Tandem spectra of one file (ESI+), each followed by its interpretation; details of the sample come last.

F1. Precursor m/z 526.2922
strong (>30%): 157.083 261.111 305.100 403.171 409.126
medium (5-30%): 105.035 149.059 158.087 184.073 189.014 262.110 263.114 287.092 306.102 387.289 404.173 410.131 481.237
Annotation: Ion formula probably C25H46NNaO7P+. Likely class: Glycerophospholipids. Another ion of the same compound would help confirm this. RT = 380 s.
Peak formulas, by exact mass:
  481.237 C23H39NaO7P+ (loss of C2H7N)
  387.289 C23H40NaO3+
  157.083 C6H14NaO3+
  105.035 C7H5O+

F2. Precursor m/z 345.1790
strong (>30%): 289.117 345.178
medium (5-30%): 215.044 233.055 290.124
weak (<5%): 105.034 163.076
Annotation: Likely formula C15H31O5P ([M+Na]+, ion C15H31NaO5P+). Likely class: Organic phosphonic acids and derivatives. RT = 389 s.
Peak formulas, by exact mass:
  345.178 C15H31NaO5P+ (precursor)
  289.117 C11H23NaO5P+ (loss of C4H8)
  233.055 C7H15NaO5P+
  215.044 C7H13NaO4P+
  163.076 C10H11O2+
  105.034 C7H5O+
Ranked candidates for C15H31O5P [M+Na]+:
  46% butyl 3-dibutoxyphosphorylpropanoate, CCCCOC(=O)CCP(=O)(OCCCC)OCCCC
  7% butyl 2-dibutoxyphosphorylpropanoate, CCCCOC(=O)C(C)P(=O)(OCCCC)OCCCC
  47% not listed

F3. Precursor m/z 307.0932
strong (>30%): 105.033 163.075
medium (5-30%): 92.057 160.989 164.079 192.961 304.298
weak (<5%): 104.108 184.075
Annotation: Tentatively CC(COC(=O)c1ccccc1)OC(=O)c1ccccc1 (C17H16O4, [M+Na]+). A better scan would help confirm this. RT = 391 s.
Ranked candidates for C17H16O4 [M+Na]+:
  65% CC(COC(=O)c1ccccc1)OC(=O)c1ccccc1
  35% not listed

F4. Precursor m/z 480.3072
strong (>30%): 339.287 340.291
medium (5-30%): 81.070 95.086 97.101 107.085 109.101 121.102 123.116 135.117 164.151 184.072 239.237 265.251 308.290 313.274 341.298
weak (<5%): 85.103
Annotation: Ion formula probably C23H47NO7P+. Likely class: Glycerophospholipids. A better scan would help confirm this. RT = 394 s.
Peak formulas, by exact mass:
  339.287 C21H39O3+
  313.274 C19H37O3+
  265.251 C18H33O+
  239.237 C16H31O+
  184.072 C5H15NO4P+
  135.117 C10H15+
  123.116 C9H15+
  121.102 C9H13+
  109.101 C8H13+
  107.085 C8H11+
  97.101 C7H13+
  95.086 C7H11+
  85.103 C6H13+
  81.070 C6H9+

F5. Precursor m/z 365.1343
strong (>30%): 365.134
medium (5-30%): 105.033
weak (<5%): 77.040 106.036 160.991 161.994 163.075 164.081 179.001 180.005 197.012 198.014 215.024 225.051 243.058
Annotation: [M+Na]+ of C20H22O5; a weak lead is Di(propylene glycol) dibenzoate, CC(COCC(C)OC(=O)c1ccccc1)OC(=O)c1ccccc1 or something close to it. A better scan would help confirm this. RT = 398 s.
Peak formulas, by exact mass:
  365.134 C20H22NaO5+ (precursor)
  225.051 C12H10NaO3+
  77.040 C6H5+
Ranked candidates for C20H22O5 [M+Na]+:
  33% Di(propylene glycol) dibenzoate, CC(COCC(C)OC(=O)c1ccccc1)OC(=O)c1ccccc1
  8% 2-(2-benzoyloxypropoxy)propyl benzoate, CC(COC(=O)c1ccccc1)OCC(C)OC(=O)c1ccccc1
  59% not listed

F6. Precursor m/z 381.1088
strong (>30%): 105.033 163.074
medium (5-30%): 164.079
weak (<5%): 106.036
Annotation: Tentative formulas, best first: C20H17N2O6+ (82% of fragment height). RT = 401 s

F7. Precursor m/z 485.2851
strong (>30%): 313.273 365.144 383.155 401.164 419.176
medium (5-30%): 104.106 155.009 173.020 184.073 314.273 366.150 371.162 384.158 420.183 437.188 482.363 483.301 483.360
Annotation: Ion formula probably C22H46O9P+. A better scan would help confirm this. Some main peaks are unassigned, so the spectrum may be mixed. RT = 402 s

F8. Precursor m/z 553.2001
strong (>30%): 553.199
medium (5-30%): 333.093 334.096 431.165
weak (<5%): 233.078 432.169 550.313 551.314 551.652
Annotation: Ion formula probably C28H34NaO10+. A better scan would help confirm this. RT = 409 s.
Peak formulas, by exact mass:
  553.199 C28H34NaO10+ (precursor)
  431.165 C21H28NaO8+
  333.093 C15H18NaO7+
  233.078 C11H14NaO4+
Ranked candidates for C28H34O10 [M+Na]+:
  34% bis[2-(2-benzoyloxyethoxy)ethyl] hexanedioate, O=C(CCCCC(=O)OCCOCCOC(=O)c1ccccc1)OCCOCCOC(=O)c1ccccc1
  66% not listed

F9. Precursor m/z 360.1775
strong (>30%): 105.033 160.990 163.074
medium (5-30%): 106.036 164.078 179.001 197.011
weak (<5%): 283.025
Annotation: Tentatively Di(propylene glycol) dibenzoate, CC(COCC(C)OC(=O)c1ccccc1)OC(=O)c1ccccc1 (C20H22O5, [M+NH4]+). Likely class: Benzene and substituted derivatives. RT = 411 s.
Peak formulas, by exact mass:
  163.074 C10H11O2+
  105.033 C7H5O+
Ranked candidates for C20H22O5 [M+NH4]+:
  59% Di(propylene glycol) dibenzoate, CC(COCC(C)OC(=O)c1ccccc1)OC(=O)c1ccccc1
  14% 2-(2-benzoyloxypropoxy)propyl benzoate, CC(COC(=O)c1ccccc1)OCC(C)OC(=O)c1ccccc1
  6% 2-(1-benzoyloxypropan-2-yloxy)propyl benzoate, CC(COC(=O)c1ccccc1)OC(C)COC(=O)c1ccccc1
  4% 3-(3-benzoyloxypropoxy)propyl benzoate, O=C(OCCCOCCCOC(=O)c1ccccc1)c1ccccc1
  17% not listed

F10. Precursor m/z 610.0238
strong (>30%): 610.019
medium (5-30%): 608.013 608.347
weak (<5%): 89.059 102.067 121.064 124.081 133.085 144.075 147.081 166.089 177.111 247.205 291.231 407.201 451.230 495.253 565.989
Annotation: Fragments with one fitting formula: 144.075 C5H10N3O2+, 89.059 C4H9O2+. Commonly read as 89.059 (polyethylene glycol unit), though other structures fit. RT = 413 s

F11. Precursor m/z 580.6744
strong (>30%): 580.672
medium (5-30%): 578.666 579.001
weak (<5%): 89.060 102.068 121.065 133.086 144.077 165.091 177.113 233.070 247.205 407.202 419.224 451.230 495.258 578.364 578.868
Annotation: Fragments with one fitting formula: 89.060 C4H9O2+. Commonly read as 89.060 (polyethylene glycol unit), though other structures fit. RT = 414 s

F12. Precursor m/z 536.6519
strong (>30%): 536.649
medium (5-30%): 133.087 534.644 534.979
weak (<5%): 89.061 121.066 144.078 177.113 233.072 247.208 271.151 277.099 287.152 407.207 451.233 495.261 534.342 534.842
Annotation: Fragments with one fitting formula: 89.061 C4H9O2+. Commonly read as 89.061 (polyethylene glycol unit), though other structures fit. RT = 416 s

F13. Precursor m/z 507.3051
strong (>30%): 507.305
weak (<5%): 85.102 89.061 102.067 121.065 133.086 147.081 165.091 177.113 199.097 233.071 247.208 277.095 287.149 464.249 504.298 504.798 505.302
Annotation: Fragments with one fitting formula: 89.061 C4H9O2+, 85.102 C6H13+. Commonly read as 89.061 (polyethylene glycol unit), though other structures fit. RT = 422 s

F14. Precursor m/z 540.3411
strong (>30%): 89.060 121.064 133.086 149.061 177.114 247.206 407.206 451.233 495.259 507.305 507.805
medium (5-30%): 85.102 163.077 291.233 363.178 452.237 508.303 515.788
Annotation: Fragments with one fitting formula: 89.060 C4H9O2+, 85.102 C6H13+. Commonly read as 89.060 (polyethylene glycol unit), though other structures fit. RT = 423 s

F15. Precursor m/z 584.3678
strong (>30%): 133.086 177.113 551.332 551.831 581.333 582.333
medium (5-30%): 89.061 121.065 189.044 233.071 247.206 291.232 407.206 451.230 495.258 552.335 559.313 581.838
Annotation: Fragments with one fitting formula: 89.061 C4H9O2+. Commonly read as 89.061 (polyethylene glycol unit), though other structures fit. RT = 423 s

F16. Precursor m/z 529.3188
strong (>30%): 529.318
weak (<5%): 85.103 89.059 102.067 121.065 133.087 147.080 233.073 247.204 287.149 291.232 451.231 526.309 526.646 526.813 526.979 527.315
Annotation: Fragments with one fitting formula: 89.059 C4H9O2+, 85.103 C6H13+. Commonly read as 89.059 (polyethylene glycol unit), though other structures fit. RT = 424 s

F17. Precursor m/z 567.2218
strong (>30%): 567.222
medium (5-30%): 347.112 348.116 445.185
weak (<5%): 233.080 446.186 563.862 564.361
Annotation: Likely formula C29H36O10 ([M+Na]+, ion C29H36NaO10+). RT = 425 s

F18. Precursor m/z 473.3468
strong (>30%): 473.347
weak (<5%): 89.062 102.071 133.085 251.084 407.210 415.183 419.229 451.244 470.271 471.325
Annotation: Ion formula probably C24H50NaO7+. A better scan would help confirm this. RT = 426 s

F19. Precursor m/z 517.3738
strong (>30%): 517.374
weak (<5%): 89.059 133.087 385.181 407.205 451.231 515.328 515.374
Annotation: Ion formula probably C26H54NaO8+. A better scan would help confirm this. RT = 427 s

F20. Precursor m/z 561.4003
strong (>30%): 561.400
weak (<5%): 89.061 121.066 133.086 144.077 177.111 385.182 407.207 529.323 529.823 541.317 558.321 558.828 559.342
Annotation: Ion formula probably C28H58NaO9+. A better scan would help confirm this. RT = 427 s

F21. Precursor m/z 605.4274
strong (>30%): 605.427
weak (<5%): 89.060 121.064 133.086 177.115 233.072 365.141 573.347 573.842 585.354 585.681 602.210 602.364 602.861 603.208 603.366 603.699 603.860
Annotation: Ion formula probably C32H61O10+. Another ion of the same compound would help confirm this. RT = 428 s

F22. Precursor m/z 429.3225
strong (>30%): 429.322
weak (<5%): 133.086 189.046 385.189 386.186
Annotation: Ion formula probably C22H46NaO6+. A better scan would help confirm this. RT = 430 s

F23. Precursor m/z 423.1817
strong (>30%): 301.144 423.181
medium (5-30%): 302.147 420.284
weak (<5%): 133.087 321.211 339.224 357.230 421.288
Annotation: Ion formula probably C23H28NaO6+. A better scan would help confirm this. RT = 434 s

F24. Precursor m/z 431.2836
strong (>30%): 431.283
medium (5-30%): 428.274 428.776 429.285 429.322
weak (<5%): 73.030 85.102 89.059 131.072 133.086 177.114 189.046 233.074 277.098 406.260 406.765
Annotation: Fragments with one fitting formula: 89.059 C4H9O2+, 85.102 C6H13+, 73.030 C3H5O2+. Commonly read as 89.059 (polyethylene glycol unit), though other structures fit. RT = 434 s

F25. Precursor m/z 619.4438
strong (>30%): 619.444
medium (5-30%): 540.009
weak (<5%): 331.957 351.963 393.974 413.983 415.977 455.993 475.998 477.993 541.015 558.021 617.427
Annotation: Ion formula probably C31H64NaO10+. Another ion of the same compound would help confirm this. RT = 436 s

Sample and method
Source: Homo sapiens
Mass spectrometer: maXis
Study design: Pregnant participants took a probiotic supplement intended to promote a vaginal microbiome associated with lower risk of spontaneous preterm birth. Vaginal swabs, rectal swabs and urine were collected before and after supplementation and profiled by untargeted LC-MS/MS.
Clinical group: pregnant
Material: vaginal swab
Method: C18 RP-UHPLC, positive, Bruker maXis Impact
Treatment: after probiotic supplement
Project: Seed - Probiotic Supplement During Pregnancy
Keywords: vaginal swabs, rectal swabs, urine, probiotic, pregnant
